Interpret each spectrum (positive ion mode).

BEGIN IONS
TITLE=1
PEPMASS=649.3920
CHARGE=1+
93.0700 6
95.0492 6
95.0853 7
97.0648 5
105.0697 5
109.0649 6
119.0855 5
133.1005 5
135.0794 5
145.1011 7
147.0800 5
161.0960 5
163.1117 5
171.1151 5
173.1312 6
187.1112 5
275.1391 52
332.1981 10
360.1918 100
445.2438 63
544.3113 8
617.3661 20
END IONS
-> Neutral losses: CH4O to 617.3661. By mass alone: 163.1117 C11H15O+, 145.1011 C11H13+, 119.0855 C9H11+, 109.0649 C7H9O+, 97.0648 C6H9O+, 95.0853 C7H11+, 95.0492 C6H7O+, 93.0700 C7H9+. It comes off at 462 s.

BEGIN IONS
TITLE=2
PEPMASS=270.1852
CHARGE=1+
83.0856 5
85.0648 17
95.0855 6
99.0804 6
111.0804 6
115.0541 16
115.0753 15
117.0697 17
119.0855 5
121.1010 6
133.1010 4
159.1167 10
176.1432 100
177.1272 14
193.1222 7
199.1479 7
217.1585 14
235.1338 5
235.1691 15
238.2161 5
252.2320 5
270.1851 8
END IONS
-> Fragment formulas: 176.1432 C12H18N+, 117.0697 C9H9+, 85.0648 C5H9O+. Likely formula C18H23NO ([M+H]+, ion C18H24NO+). It comes off at 471 s.

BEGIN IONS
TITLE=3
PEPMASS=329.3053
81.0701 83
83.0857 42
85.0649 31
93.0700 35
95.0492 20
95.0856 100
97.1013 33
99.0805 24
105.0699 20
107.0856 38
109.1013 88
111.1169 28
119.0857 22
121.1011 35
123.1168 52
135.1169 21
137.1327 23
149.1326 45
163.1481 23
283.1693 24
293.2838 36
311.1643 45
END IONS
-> Likely formula C20H40O3 ([M+H]+, ion C20H41O3+). It comes off at 497 s.

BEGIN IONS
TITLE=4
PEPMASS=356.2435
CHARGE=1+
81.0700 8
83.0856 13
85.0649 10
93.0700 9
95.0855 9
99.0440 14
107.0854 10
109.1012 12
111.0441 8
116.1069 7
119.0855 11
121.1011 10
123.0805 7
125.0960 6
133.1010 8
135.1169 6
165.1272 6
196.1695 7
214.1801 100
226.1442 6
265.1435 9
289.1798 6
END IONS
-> Fragment formulas: 214.1801 C12H24NO2+, 119.0855 C9H11+, 109.1012 C8H13+, 99.0440 C5H7O2+, 85.0649 C5H9O+, 83.0856 C6H11+. Ion formula probably C19H34NO5+. It comes off at 526 s.

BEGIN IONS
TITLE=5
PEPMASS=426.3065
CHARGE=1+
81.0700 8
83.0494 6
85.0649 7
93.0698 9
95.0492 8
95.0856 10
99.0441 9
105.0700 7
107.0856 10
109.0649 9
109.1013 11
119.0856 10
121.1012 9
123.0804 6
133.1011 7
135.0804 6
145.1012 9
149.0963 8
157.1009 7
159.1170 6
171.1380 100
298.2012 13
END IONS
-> Candidate ion formulas, none certain: C20H44NO8+ 0.60. The first would be C20H40O8 as [M+NH4]+. If C20H44NO8+: fragments: 171.1380 C10H19O2+, 109.1013 C8H13+. It comes off at 555 s.

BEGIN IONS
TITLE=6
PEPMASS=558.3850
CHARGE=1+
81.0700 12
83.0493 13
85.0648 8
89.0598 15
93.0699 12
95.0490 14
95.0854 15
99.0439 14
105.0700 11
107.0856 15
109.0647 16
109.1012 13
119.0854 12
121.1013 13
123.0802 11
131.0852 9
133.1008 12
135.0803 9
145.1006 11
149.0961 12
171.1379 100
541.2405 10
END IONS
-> Fragments: 171.1379 C10H19O2+, 109.0647 C7H9O+, 95.0854 C7H11+, 89.0598 C4H9O2+. Tentatively CCCCCCCC(=O)OCCOCCOCCOCCOCCOCCOCCOCCOCCO (C26H52O11, [M+NH4]+). It comes off at 558 s.
Ranked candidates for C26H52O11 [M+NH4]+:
  CCCCCCCC(=O)OCCOCCOCCOCCOCCOCCOCCOCCOCCO (55%)
  CCCCC(CC)C(=O)OCCOCCOCCOCCOCCOCCOCCOCCOCCO (4%)
  not listed (41%)

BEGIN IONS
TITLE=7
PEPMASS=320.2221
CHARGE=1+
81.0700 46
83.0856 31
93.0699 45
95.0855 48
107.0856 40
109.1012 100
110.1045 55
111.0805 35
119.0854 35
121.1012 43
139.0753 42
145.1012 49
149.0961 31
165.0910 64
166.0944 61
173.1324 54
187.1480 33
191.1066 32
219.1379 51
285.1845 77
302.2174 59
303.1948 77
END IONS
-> Candidate ion formulas, none certain: C19H30NO3+ 0.88. If C19H30NO3+: assigned ions: 303.1948 C19H27O3+, 285.1845 C19H25O2+, 219.1379 C14H19O2+, 173.1324 C13H17+, 165.0910 C10H13O2+, 109.1012 C8H13+. Neutral losses: NH3 to 303.1948, H2O + NH3 to 285.1845. It comes off at 570 s.

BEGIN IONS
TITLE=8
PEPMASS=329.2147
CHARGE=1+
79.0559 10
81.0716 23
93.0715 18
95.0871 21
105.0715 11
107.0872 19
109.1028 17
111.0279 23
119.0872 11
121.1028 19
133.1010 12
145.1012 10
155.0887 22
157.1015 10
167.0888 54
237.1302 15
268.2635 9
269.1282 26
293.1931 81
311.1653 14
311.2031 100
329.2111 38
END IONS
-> Ion formula probably C18H33O3S+. This scan alone may not settle the call. It comes off at 580 s.

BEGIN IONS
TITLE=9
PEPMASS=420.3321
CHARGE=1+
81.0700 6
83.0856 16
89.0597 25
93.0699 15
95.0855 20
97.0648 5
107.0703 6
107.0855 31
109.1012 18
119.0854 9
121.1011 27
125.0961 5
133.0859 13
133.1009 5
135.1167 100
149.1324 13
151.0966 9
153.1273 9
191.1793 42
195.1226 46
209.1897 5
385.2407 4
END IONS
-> Assigned ions: 195.1226 C8H19O5+, 135.1167 C10H15+. Likely formula C22H42O6 ([M+NH4]+, ion C22H46NO6+). It comes off at 583 s.

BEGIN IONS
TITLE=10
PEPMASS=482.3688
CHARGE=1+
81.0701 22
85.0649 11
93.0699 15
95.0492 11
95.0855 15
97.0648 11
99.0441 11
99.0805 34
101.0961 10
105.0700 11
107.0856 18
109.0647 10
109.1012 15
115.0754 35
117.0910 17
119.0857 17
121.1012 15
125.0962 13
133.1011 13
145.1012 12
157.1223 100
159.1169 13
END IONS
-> Peaks explained: 157.1223 C9H17O2+, 115.0754 C6H11O2+. Likely formula C24H48O8 ([M+NH4]+, ion C24H52NO8+). It comes off at 583 s.

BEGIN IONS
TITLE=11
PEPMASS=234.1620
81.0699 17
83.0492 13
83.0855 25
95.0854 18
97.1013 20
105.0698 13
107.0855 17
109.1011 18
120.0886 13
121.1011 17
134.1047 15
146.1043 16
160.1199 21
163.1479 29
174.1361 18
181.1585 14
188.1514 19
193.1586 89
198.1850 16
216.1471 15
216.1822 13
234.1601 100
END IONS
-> Neutral losses: HCl to 198.1850. By mass alone: 163.1479 C12H19+, 109.1011 C8H13+, 107.0855 C8H11+, 105.0698 C8H9+, 97.1013 C7H13+, 95.0854 C7H11+, 83.0855 C6H11+, 81.0699 C6H9+. It comes off at 590 s.

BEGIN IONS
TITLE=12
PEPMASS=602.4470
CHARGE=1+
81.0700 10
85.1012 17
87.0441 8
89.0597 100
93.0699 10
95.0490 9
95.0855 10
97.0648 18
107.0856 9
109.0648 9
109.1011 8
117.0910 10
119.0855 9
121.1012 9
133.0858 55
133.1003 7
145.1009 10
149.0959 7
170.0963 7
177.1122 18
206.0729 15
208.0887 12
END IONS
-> Main product ions: 177.1122 C8H17O4+, 133.0858 C6H13O3+, 97.0648 C6H9O+, 95.0855 C7H11+, 89.0597 C4H9O2+, 85.1012 C6H13+. Tentatively CCCCCCCCCOCCOCCOCCOCCOCCOCCOCCOCCOCCOCCO or a related isomer (C29H60O11, [M+NH4]+). Class: Organooxygen compounds. It comes off at 600 s.
Ranked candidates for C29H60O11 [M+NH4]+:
  CCCCCCCCCOCCOCCOCCOCCOCCOCCOCCOCCOCCOCCO (27%)
  not listed (73%)

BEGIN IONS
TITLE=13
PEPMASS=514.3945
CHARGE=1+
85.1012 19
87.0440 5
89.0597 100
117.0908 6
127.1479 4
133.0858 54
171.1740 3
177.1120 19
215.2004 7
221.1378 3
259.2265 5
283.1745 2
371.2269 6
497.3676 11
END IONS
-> Fragment formulas: 133.0858 C6H13O3+, 89.0597 C4H9O2+. Tentatively CCCCCCCCCOCCOCCOCCOCCOCCOCCOCCOCCO (C25H52O9, [M+NH4]+). Class: Organooxygen compounds. It comes off at 601 s.
Ranked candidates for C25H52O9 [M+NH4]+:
  CCCCCCCCCOCCOCCOCCOCCOCCOCCOCCOCCO (65%)
  not listed (35%)

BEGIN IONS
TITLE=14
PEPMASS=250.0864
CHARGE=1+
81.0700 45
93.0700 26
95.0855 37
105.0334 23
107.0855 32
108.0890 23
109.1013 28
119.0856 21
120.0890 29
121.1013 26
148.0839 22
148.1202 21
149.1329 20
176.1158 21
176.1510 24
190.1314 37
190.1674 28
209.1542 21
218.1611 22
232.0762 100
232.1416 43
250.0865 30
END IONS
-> Peaks explained: 232.0762 C16H10NO+, 105.0334 C7H5O+. Likely formula C16H11NO2 ([M+H]+, ion C16H12NO2+). It comes off at 614 s.

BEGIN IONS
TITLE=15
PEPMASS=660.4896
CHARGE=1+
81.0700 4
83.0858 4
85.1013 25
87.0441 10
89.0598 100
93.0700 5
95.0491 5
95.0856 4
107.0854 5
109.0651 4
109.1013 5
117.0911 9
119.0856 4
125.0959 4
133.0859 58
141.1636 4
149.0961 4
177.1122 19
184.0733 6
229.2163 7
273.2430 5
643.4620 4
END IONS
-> Fragment formulas: 177.1122 C8H17O4+, 133.0859 C6H13O3+, 89.0598 C4H9O2+, 85.1013 C6H13+. Tentatively CCCCCCCCCCOCCOCCOCCOCCOCCOCCOCCOCCOCCOCCOCCO or a related isomer (C32H66O12, [M+NH4]+). Class: Organooxygen compounds. It comes off at 617 s.
Ranked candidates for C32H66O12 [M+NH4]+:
  CCCCCCCCCCOCCOCCOCCOCCOCCOCCOCCOCCOCCOCCOCCO (37%)
  not listed (63%)

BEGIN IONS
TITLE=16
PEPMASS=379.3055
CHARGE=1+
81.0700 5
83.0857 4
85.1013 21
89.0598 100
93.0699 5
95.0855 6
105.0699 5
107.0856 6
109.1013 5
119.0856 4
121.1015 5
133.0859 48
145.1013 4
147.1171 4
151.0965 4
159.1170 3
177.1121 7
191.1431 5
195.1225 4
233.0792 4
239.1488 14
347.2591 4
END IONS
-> Tentatively 2-[2-[2-[2-(2-decoxyethoxy)ethoxy]ethoxy]ethoxy]ethanol, CCCCCCCCCCOCCOCCOCCOCCOCCO or a related isomer (C20H42O6, [M+H]+). Class: Organooxygen compounds. It comes off at 623 s.
Ranked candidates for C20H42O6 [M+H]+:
  2-[2-[2-[2-(2-decoxyethoxy)ethoxy]ethoxy]ethoxy]ethanol, CCCCCCCCCCOCCOCCOCCOCCOCCO (61%)
  CCCCCCC(C)CCOCCOCCOCCOCCOCCO (6%)
  not listed (33%)

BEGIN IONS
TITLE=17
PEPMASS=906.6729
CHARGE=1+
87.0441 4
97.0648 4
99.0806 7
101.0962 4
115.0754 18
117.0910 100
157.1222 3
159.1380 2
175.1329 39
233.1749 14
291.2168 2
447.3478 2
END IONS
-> Assigned ions: 175.1329 C9H19O3+, 117.0910 C6H13O2+, 115.0754 C6H11O2+. Likely CC(O)COC(C)COC(C)COC(C)COC(C)COC(C)COC(C)COC(C)COC(C)COC(C)COC(C)COC(C)COC(C)COC(C)COC(C)CO (C45H92O16, [M+NH4]+). Class: Organooxygen compounds. It comes off at 630 s.
Ranked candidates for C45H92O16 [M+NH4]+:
  CC(O)COC(C)COC(C)COC(C)COC(C)COC(C)COC(C)COC(C)COC(C)COC(C)COC(C)COC(C)COC(C)COC(C)COC(C)CO (77%)
  not listed (23%)

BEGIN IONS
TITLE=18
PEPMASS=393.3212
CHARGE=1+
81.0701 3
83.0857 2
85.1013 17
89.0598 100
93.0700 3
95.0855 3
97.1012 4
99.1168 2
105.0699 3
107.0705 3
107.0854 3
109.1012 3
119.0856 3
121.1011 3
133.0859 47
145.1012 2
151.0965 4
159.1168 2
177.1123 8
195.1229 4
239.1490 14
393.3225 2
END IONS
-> Main product ions: 239.1490 C10H23O6+, 85.1013 C6H13+. Tentatively 2-[2-[2-[2-(2-undecoxyethoxy)ethoxy]ethoxy]ethoxy]ethanol, CCCCCCCCCCCOCCOCCOCCOCCOCCO or a related isomer (C21H44O6, [M+H]+). Class: Organooxygen compounds. It comes off at 640 s.
Ranked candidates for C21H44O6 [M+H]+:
  2-[2-[2-[2-(2-undecoxyethoxy)ethoxy]ethoxy]ethoxy]ethanol, CCCCCCCCCCCOCCOCCOCCOCCOCCO (50%)
  CCCCCCCCC(C)COCCOCCOCCOCCOCCO (4%)
  CCCCCCCC(C)CCOCCOCCOCCOCCOCCO (3%)
  CCCCCCC(C)CCCOCCOCCOCCOCCOCCO (3%)
  not listed (40%)

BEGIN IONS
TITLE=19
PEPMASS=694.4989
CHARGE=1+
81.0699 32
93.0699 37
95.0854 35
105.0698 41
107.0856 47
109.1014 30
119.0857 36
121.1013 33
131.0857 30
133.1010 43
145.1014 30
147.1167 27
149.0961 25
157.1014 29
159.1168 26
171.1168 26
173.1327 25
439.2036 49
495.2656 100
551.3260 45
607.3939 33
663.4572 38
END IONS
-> Neutral losses: CH5N to 663.4572. By mass alone: 133.1010 C10H13+, 119.0857 C9H11+, 109.1014 C8H13+, 107.0856 C8H11+, 105.0698 C8H9+, 95.0854 C7H11+, 93.0699 C7H9+, 81.0699 C6H9+. It comes off at 672 s.

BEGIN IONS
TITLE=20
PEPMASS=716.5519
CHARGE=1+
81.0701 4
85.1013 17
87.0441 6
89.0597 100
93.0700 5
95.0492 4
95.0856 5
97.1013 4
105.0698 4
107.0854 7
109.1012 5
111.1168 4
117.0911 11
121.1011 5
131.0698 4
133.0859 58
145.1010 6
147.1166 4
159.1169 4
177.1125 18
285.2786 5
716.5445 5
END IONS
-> Tentatively CCCCCCCCCCCCCCOCCOCCOCCOCCOCCOCCOCCOCCOCCOCCOCCO or a related isomer (C36H74O12, [M+NH4]+). Class: Organooxygen compounds. This scan alone may not settle the call. It comes off at 677 s.
Ranked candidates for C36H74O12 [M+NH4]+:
  CCCCCCCCCCCCCCOCCOCCOCCOCCOCCOCCOCCOCCOCCOCCOCCO (61%)
  not listed (39%)

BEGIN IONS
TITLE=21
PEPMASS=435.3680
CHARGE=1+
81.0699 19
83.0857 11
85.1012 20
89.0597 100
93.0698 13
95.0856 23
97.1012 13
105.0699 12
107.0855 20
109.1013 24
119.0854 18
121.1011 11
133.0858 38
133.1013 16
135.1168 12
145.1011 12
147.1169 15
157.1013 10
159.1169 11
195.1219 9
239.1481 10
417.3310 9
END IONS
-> Ion formula probably C24H51O6+. This ion alone may not settle the call. It comes off at 682 s.

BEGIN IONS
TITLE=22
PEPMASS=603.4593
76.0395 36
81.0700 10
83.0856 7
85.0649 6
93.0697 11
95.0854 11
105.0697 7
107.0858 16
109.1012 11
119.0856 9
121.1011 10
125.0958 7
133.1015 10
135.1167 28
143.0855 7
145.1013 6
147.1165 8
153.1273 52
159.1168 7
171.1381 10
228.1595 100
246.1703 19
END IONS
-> Ion formula probably C32H63N2O8+. This ion alone may not settle the call. It comes off at 686 s.

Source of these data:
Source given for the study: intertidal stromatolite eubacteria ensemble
MS platform: Q Exactive
Preparation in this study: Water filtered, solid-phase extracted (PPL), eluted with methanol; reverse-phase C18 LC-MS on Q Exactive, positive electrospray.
Material: pool water (dissolved organic matter)
Site: S10
Method: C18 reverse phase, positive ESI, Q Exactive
Setting: stromatolite barrage pool
Extract: methanol (100%)
Title: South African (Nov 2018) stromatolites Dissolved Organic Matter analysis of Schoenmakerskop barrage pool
